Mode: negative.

{"title": 1, "parentMz": 489.1984, "peak_list": [[59.014,100,"C2H3O2-"],[71.014,27,"C3H3O2-"],[73.029,26,"C3H5O2-"],[89.024,21,"C3H5O3-"],[101.024,38,"C4H5O3-"],[103.040,17,"C4H7O3-"],[131.035,9,"C5H7O4-"],[143.035,12,"C6H7O4-"],[163.061,50,"C6H11O5-"],[205.072,20,"C8H13O6-"]]}
-> Tentatively 2-Phenylethyl D-rutinoside, CC1OC(OCC2OC(OCCc3ccccc3)C(O)C(O)C2O)C(O)C(O)C1O or a related isomer (C20H30O10, [M+CH3COO]-). Likely class: Organooxygen compounds. CE 27.5.
Possible structures for C20H30O10 [M+CH3COO]- (probability): 2-Phenylethyl D-rutinoside, CC1OC(OCC2OC(OCCc3ccccc3)C(O)C(O)C2O)C(O)C(O)C1O 0.66; other 0.34

{"title": 2, "parentMz": 489.2710, "peak_list": [[59.014,8,"C2H3O2-"],[71.014,5,"C3H3O2-"],[75.009,6,"C2H3O3-"],[89.024,4],[165.128,3],[181.124,3],[247.207,5,"C17H27O-"],[291.197,30,"C18H27O3-"],[309.207,100,"C18H29O4-"],[338.106,5]]}
-> Ion C24H41O10-, likely [M-H]- of C24H42O10; structure open. Likely class: Fatty Acyls. CE 27.5.

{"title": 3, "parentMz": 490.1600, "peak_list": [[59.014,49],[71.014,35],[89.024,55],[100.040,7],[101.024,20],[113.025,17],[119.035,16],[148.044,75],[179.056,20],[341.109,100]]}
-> Low-mass fragments fit 119.035 C4H7O4-, 113.025 C5H5O3-, 101.024 C4H5O3-, 100.040 C4H6NO2-, 89.024 C3H5O3-, 71.014 C3H3O2-, 59.014 C2H3O2-. Tentative formulas, best first: C17H32NO13S- (score 0.21, explains 95%). CE 27.5.

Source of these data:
Study organism: Manihot esculenta
Instrument: Q Exactive
Data set: Reference metabolome of Manihot esculenta, several tissues, redundant spectra removed
